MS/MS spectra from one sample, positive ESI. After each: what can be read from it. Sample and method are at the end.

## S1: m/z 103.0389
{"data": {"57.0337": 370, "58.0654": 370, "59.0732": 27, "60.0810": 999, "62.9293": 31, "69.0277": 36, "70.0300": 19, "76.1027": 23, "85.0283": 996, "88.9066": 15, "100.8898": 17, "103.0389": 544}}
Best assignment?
Ion formula probably C4H7O3+. This spectrum alone may not be enough to confirm it.

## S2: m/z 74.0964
{"data": {"58.0654": [75, "C3H8N+ (loss of CH4)"], "59.0732": 52, "69.9491": 26, "70.0524": 15, "74.0964": [999, "C4H12N+ (precursor)"]}}
Annotation?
Ion formula C4H12N+; adduct and structure open. Class: Organonitrogen compounds. (p = 1.00).
Structure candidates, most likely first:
- 0.30 Tetramethylammonium, C[N+](C)(C)C as [M]+
- 0.26 N,N-Dimethylethylamine, CCN(C)C as [M+H]+
- 0.44 none of these

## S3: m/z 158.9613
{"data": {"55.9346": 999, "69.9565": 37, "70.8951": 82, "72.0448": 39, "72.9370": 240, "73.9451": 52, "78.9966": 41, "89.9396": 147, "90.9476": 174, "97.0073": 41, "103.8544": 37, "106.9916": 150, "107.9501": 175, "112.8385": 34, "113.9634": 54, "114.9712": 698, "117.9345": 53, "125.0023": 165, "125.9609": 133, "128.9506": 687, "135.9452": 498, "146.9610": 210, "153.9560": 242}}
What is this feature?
Reads as inorganic or metal-containing ion. (p = 0.80).

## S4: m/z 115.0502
{"data": {"55.0547": 61, "55.9349": 34, "56.9424": 8, "56.9653": 14, "59.0496": [49, "C3H7O+ (loss of CN2O)"], "68.9978": [32, "C3HO2+ (loss of CH6N2)"], "69.0701": 14, "70.0290": [362, "C3H4NO+ (loss of CH3NO)"], "70.0654": 89, "72.9372": 11, "87.0552": [30, "C3H7N2O+ (loss of CO)"], "97.0050": 24, "115.0504": [999, "C4H7N2O2+ (precursor)"]}}
Identity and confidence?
C4H7N2O2+; most likely C4H6N2O2 as [M+H]+. No structure assigned. (p = 0.79).

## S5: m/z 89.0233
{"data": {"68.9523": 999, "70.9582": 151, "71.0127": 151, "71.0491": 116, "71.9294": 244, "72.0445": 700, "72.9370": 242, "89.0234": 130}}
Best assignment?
Ion formula probably C3H5O3+. Some main peaks are unassigned, so the spectrum may be mixed.

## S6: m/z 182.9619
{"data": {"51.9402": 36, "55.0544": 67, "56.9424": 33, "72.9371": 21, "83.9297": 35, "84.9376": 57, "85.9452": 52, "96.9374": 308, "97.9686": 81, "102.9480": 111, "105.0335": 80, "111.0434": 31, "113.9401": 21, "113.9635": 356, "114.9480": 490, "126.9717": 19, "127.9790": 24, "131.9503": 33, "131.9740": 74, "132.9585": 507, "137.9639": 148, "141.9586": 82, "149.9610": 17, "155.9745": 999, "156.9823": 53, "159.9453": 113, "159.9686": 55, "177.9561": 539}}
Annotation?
Reads as inorganic or metal-containing ion. (p = 0.80).

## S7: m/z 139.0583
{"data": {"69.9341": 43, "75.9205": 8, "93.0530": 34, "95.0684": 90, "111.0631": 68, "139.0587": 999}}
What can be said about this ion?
Losses from the precursor: CO to 111.0631, CO2 to 95.0684, CH2O2 to 93.0530.

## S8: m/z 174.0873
{"data": {"55.9347": 125, "56.0497": [86, "C3H6N+ (loss of C3H6N2O3)"], "68.0497": [84, "C4H6N+ (loss of C2H6N2O3)"], "70.0651": [999, "C4H8N+ (loss of C2H4N2O3)"], "84.0443": [603, "C4H6NO+ (loss of C2H6N2O2)"], "84.0805": [128, "C5H10N+ (loss of CH2N2O3)"], "85.0282": [119, "C4H5O2+ (loss of C2H7N3O)"], "85.0840": 313, "86.0597": [62, "C4H8NO+ (loss of C2H4N2O2)"], "90.9474": 85, "96.0440": [113, "C5H6NO+ (loss of CH6N2O2)"], "98.9839": 276, "100.0754": [83, "C5H10NO+ (loss of CH2N2O2)"], "101.0789": 144, "110.0231": [67, "C5H4NO2+ (loss of CH8N2O)"], "110.0594": 77, "111.0546": [113, "C5H7N2O+ (loss of CH5NO2)"], "112.0754": 529, "114.0547": [722, "C5H8NO2+ (loss of CH4N2O)"], "116.0701": [104, "C5H10NO2+ (loss of CH2N2O)"], "128.0703": 288, "128.0901": 454, "130.0491": [109, "C5H8NO3+ (loss of CH4N2)"], "132.0105": 56, "144.9582": 57, "150.9672": 56, "157.0599": [70, "C6H9N2O3+ (loss of NH3)"], "174.0869": [72, "C6H12N3O3+ (precursor)"]}}
Which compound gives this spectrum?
Ion formula probably C6H12N3O3+. (p = 0.86).
Structure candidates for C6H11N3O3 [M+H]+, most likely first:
- 0.24 2-oxoarginine, N=C(N)NCCCC(=O)C(=O)O
- 0.15 5-(hydrazinylmethylideneamino)-2-oxopentanoic acid, NN=CNCCCC(=O)C(=O)O
- 0.61 none of these

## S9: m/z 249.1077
{"data": {"56.0498": [126, "C3H6N+ (loss of C6H11NO6)"], "59.0495": [48, "C3H7O+ (loss of C6H10N2O5)"], "70.9164": 20, "74.0602": [670, "C3H8NO+ (loss of C6H9NO5)"], "84.0445": [629, "C4H6NO+ (loss of C5H11NO5)"], "84.0813": 32, "102.0551": [476, "C4H8NO2+ (loss of C5H9NO4)"], "118.0860": 30, "120.0656": [999, "C4H10NO3+ (loss of C5H7NO3)"], "130.0499": [186, "C5H8NO3+ (loss of C4H9NO3)"], "140.0702": [51, "C7H10NO2+ (loss of C2H7NO4)"], "147.1140": 19, "170.0834": 23, "185.0924": [44, "C8H13N2O3+ (loss of CH2O2 + H2O)"], "186.0760": [134, "C8H12NO4+ (loss of CH5NO2)"], "193.9301": 88, "194.0558": 20, "195.0324": 32, "195.9109": 21, "195.9303": 34, "196.0089": 29, "196.0451": 28, "196.9327": 95, "231.0972": [163, "C9H15N2O5+ (loss of H2O)"], "232.0813": [95, "C9H14NO6+ (loss of NH3)"], "249.1086": [166, "C9H17N2O6+ (precursor)"]}}
What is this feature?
Likely gamma-glutamylthreonine, CC(O)C(NC(=O)CCC(N)C(=O)O)C(=O)O (C9H16N2O6, [M+H]+). Class: Carboxylic acids and derivatives. (p = 0.77).
Structure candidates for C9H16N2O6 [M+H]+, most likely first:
- 0.77 gamma-glutamylthreonine, CC(O)C(NC(=O)CCC(N)C(=O)O)C(=O)O
- 0.23 none of these

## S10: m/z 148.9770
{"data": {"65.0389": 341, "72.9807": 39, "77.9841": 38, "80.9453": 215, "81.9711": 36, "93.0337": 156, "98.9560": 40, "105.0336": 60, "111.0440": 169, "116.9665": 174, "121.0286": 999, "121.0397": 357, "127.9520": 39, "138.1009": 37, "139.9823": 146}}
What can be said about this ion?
Unknown.

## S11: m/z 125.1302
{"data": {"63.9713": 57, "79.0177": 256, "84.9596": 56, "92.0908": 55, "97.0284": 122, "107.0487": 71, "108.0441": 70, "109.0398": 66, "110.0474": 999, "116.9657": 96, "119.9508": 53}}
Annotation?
No annotation.

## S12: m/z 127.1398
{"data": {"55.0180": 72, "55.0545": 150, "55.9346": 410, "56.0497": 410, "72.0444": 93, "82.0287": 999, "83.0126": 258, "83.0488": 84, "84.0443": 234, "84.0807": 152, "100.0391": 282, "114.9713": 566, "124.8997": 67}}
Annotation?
No annotation.

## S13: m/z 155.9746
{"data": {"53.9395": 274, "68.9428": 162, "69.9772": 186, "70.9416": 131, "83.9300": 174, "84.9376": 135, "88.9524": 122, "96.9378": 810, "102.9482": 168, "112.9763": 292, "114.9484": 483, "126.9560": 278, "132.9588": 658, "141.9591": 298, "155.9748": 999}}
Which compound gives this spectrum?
Reads as inorganic or metal-containing ion. (p = 0.80).

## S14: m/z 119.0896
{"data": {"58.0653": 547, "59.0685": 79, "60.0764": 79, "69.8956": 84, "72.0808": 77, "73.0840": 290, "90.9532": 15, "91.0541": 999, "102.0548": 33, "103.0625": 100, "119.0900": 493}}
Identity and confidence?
Losses from the precursor: CH2O2 to 73.0840.

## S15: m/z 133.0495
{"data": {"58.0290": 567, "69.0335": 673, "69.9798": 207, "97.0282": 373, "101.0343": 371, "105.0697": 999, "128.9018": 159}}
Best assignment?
C5H9O4+; most likely C5H8O4 as [M+H]+. No structure assigned. Some main peaks are unassigned, so the spectrum may be mixed.

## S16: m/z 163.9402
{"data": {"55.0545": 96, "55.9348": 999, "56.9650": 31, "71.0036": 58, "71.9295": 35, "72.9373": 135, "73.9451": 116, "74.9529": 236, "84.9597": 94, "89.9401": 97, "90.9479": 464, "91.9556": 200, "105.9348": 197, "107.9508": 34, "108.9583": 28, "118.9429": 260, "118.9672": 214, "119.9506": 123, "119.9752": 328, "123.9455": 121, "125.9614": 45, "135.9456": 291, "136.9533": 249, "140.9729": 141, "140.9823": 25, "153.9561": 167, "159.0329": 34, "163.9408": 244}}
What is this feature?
Reads as inorganic or metal-containing ion. (p = 0.80).

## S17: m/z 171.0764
{"data": {"56.9143": 5, "72.0443": 12, "80.9450": 19, "89.0709": [26, "C3H9N2O+ (loss of C4H2O2)"], "93.0845": 5, "95.0607": 8, "96.0681": 332, "97.0761": [24, "C5H9N2+ (loss of C2H2O3)"], "112.1225": 6, "116.9660": 72, "125.0709": [420, "C6H9N2O+ (loss of CH2O2)"], "142.9818": 78, "144.9613": 6, "153.0659": 8, "171.0763": [999, "C7H11N2O3+ (precursor)"]}}
Identity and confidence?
[M+H]+ of C7H10N2O3; best candidate, uncertain: 1-methyl-5-imidazolelactic acid, Cn1cncc1CC(O)C(=O)O. Class: Azoles. (p = 0.61).
Structure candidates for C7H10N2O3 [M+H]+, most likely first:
- 0.61 1-methyl-5-imidazolelactic acid, Cn1cncc1CC(O)C(=O)O
- 0.39 none of these

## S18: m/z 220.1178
{"data": {"60.0811": [127, "C3H10N+ (loss of C6H8O5)"], "61.0285": [27, "C2H5O2+ (loss of C7H13NO3)"], "73.0285": [70, "C3H5O2+ (loss of C6H13NO3)"], "101.0228": [22, "C4H5O3+ (loss of C5H13NO2)"], "102.0913": [96, "C5H12NO+ (loss of C4H6O4)"], "119.0338": [44, "C4H7O4+ (loss of C5H11NO)"], "124.0624": 18, "132.1019": [357, "C6H14NO2+ (loss of C3H4O3)"], "161.0441": [230, "C6H9O5+ (loss of C3H9N)"], "190.0729": 18, "193.9310": 33, "194.0483": 302, "194.1169": 19, "195.0323": 370, "195.9312": 22, "196.0719": 81, "196.9328": 45, "204.1453": 39, "205.1584": 36, "220.1177": [999, "C9H18NO5+ (precursor)"]}}
Best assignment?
Ion formula probably C9H18NO5+. (p = 0.65).

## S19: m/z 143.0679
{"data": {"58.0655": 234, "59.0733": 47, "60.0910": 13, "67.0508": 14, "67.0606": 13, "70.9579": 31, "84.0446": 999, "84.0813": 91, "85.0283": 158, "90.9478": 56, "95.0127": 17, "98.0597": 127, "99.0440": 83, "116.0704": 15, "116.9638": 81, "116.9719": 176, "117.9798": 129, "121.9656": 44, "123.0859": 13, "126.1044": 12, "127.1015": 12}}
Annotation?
By mass alone: 99.0440 C5H7O2+, 85.0283 C4H5O2+, 84.0446 C4H6NO+.
